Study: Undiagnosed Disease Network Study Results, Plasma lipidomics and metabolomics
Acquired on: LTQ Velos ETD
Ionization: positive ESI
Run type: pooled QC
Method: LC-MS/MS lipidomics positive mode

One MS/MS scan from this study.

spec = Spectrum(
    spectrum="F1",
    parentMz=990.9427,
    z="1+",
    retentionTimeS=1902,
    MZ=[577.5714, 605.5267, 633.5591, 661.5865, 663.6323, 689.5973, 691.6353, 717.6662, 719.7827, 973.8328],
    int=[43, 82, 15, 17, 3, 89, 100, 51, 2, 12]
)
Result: Ion formula C63H124NO6+; adduct and structure open. A better scan would help confirm this. Some main peaks are unassigned, so the spectrum may be mixed.
